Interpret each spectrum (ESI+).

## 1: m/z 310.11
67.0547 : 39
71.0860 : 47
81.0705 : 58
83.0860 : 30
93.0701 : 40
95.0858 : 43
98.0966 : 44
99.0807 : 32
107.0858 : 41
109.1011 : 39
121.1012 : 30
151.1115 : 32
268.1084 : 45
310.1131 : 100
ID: Small ions: 121.1012 C9H13+, 109.1011 C8H13+, 107.0858 C8H11+, 98.0966 C6H12N+, 95.0858 C7H11+, 93.0701 C7H9+, 83.0860 C6H11+, 81.0705 C6H9+, 71.0860 C5H11+, 67.0547 C5H7+. RT = 4.0 min

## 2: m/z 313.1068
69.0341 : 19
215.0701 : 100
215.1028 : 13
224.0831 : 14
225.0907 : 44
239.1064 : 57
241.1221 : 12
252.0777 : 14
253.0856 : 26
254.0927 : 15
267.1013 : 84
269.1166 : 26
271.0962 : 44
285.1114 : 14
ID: Small ions: 69.0341 C4H5O+. RT = 4.0 min

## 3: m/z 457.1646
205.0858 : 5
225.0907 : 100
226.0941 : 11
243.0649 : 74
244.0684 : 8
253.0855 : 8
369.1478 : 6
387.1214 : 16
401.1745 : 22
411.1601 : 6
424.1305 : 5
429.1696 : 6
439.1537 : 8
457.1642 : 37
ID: No annotation. RT = 4.0 min

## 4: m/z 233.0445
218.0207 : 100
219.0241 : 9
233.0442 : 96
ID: Unassigned. RT = 4.1 min

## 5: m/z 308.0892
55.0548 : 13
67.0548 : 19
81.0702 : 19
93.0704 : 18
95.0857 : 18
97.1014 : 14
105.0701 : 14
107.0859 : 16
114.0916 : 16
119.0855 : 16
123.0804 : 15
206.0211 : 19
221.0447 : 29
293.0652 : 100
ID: Small ions: 119.0855 C9H11+, 107.0859 C8H11+, 105.0701 C8H9+, 97.1014 C7H13+, 95.0857 C7H11+, 93.0704 C7H9+, 81.0702 C6H9+, 67.0548 C5H7+, 55.0548 C4H7+. RT = 4.1 min

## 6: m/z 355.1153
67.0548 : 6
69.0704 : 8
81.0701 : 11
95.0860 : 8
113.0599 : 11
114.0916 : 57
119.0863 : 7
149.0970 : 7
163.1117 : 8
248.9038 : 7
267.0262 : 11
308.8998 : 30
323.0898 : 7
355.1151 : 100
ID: Small ions: 149.0970 C10H13O+, 119.0863 C9H11+, 95.0860 C7H11+, 81.0701 C6H9+, 69.0704 C5H9+, 67.0548 C5H7+. RT = 4.1 min

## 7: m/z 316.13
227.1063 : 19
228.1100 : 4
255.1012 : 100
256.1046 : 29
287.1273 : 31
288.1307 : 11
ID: No confident match or formula. RT = 4.1 min

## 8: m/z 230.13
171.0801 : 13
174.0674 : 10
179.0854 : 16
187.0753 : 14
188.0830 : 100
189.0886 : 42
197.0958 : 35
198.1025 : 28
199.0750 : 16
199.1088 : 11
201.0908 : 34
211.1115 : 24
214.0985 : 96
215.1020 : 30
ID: Not annotated. RT = 4.1 min

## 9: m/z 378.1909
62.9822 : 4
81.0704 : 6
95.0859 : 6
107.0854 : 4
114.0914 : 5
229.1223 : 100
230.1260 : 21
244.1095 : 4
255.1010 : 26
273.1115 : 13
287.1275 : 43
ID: Small ions: 95.0859 C7H11+, 81.0704 C6H9+. RT = 4.1 min

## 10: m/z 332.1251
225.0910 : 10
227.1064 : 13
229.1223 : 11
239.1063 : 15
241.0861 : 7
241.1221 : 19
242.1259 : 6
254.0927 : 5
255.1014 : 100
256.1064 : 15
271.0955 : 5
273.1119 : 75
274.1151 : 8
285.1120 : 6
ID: No confident match or formula. RT = 4.1 min

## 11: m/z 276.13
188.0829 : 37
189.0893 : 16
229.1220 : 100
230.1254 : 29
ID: Best ion formula, uncertain: C16H19O4+. The selected precursor is its M+1 isotope peak. (p = 0.72). RT = 4.1 min

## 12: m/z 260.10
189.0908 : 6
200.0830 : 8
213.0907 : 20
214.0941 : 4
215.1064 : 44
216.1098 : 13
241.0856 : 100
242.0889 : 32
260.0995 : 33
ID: Ion C15H15O4+, likely [M+H]+ of C15H14O4; structure open. The selected precursor is its M+1 isotope peak. (p = 0.84). RT = 4.1 min

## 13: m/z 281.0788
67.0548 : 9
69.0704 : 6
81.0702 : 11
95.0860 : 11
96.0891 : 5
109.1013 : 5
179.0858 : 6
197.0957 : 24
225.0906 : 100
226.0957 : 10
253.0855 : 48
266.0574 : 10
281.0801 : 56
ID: Small ions: 109.1013 C8H13+, 95.0860 C7H11+, 81.0702 C6H9+, 69.0704 C5H9+, 67.0548 C5H7+. RT = 4.1 min

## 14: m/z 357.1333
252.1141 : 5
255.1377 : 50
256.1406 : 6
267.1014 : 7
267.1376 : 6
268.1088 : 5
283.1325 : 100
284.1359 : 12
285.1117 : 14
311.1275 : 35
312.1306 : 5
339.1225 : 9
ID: Not annotated. RT = 4.2 min

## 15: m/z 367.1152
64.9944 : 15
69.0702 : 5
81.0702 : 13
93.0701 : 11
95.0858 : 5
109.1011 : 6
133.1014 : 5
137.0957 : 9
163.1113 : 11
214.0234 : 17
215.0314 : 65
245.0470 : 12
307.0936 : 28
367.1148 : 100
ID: Small ions: 133.1014 C10H13+, 109.1011 C8H13+, 95.0858 C7H11+, 93.0701 C7H9+, 81.0702 C6H9+, 69.0702 C5H9+. RT = 4.2 min

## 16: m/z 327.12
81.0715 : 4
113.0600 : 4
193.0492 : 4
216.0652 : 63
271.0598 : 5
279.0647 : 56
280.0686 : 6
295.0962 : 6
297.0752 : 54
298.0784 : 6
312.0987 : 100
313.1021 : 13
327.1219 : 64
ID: No confident match or formula. RT = 4.2 min

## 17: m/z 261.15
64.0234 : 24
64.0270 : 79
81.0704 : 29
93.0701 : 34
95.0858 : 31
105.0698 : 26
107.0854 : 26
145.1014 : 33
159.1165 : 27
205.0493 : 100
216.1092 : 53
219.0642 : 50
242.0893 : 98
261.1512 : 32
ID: Small ions: 159.1165 C12H15+, 145.1014 C11H13+, 107.0854 C8H11+, 105.0698 C8H9+, 95.0858 C7H11+, 93.0701 C7H9+, 81.0704 C6H9+. RT = 4.2 min

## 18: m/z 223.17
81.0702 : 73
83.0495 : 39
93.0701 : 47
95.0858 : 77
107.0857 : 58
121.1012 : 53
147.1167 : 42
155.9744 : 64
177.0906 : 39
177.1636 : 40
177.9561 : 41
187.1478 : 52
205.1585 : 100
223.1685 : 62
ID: Small ions: 147.1167 C11H15+, 121.1012 C9H13+, 107.0857 C8H11+, 95.0858 C7H11+, 93.0701 C7H9+, 83.0495 C5H7O+, 81.0702 C6H9+. RT = 4.2 min

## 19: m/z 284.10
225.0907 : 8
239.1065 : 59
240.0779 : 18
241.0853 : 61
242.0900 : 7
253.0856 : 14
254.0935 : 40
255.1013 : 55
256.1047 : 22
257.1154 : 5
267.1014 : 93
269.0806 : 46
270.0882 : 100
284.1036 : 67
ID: Reads as calcium adduct ion (CaC12H22NO2S+). (p = 0.59). RT = 4.2 min

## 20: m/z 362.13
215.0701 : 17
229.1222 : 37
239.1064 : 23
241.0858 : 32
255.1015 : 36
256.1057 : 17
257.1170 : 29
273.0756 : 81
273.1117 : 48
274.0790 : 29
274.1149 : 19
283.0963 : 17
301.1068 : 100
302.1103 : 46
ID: Best ion formula, uncertain: C19H21O7+. The selected precursor is its M+1 isotope peak. (p = 0.71). RT = 4.3 min

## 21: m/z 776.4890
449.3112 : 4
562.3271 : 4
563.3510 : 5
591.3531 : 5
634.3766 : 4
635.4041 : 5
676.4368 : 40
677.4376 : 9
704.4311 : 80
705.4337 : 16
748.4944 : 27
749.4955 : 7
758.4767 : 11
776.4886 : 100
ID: Not annotated. RT = 4.3 min

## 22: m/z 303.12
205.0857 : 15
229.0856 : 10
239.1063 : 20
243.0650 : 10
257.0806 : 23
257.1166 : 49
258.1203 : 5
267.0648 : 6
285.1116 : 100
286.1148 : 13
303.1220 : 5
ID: Not annotated. RT = 4.3 min

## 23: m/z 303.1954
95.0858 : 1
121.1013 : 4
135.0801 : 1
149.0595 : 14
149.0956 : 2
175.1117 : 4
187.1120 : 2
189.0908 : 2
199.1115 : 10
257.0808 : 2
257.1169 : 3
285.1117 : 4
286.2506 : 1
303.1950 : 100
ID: Small ions: 121.1013 C9H13+, 95.0858 C7H11+. RT = 4.3 min

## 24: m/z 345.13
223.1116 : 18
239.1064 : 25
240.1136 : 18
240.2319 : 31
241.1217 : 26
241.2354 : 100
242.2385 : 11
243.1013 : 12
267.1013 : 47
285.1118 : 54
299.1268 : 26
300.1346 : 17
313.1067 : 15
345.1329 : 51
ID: Likely metal adduct ion. (p = 0.60). RT = 4.3 min

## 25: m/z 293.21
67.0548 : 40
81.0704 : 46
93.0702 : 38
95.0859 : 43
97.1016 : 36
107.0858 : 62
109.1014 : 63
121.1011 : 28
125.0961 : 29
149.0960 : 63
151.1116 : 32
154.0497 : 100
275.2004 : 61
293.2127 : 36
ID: Small ions: 121.1011 C9H13+, 109.1014 C8H13+, 107.0858 C8H11+, 97.1016 C7H13+, 95.0859 C7H11+, 93.0702 C7H9+, 81.0704 C6H9+, 67.0548 C5H7+. RT = 4.4 min

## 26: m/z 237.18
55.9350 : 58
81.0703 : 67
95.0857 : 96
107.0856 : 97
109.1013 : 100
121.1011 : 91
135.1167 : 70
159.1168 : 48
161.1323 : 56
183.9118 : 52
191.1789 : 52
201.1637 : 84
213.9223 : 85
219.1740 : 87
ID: Unassigned. RT = 4.4 min

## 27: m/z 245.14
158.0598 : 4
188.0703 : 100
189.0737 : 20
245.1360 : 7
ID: Unknown. RT = 4.4 min

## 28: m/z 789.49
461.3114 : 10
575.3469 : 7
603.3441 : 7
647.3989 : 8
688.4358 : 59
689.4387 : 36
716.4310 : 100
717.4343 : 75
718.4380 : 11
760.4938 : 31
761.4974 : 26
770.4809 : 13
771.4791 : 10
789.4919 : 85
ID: [M+Na]+ of C38H67N7O9; a weak lead is Comptonellin D, C=CC(C)CC1NC(=O)C(CC(C)CO)N(C)C(=O)C(C)N(C)C(=O)C(C(C)CC)NC(=O)C(C(O)C(C)C)NC(=O)C(C)N(C)C(=O)C(C)N(C)C1=O or something close to it. The selected precursor is its M+1 isotope peak. (p = 0.52). RT = 4.4 min

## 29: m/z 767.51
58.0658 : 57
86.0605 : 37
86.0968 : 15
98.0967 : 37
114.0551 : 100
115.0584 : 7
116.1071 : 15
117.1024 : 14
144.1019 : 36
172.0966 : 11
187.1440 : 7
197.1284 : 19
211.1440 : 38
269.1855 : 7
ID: [M+H]+ of C38H67N7O9; a weak lead is Comptonellin D, C=CC(C)CC1NC(=O)C(CC(C)CO)N(C)C(=O)C(C)N(C)C(=O)C(C(C)CC)NC(=O)C(C(O)C(C)C)NC(=O)C(C)N(C)C(=O)C(C)N(C)C1=O or something close to it. Likely class: Carboxylic acids and derivatives. The selected precursor is its M+1 isotope peak. (p = 0.64). RT = 4.4 min

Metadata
Organism: Euphorbiaceae
Instrument: Q-Exactive Plus
Preparation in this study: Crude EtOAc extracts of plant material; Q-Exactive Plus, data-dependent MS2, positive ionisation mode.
Setting: New Caledonia
Extract: ethyl acetate
Method: Q-Exactive Plus, ddMS2, positive mode
Material: plant crude extract
Dataset: New Caledonian Euphorbiaceae part1
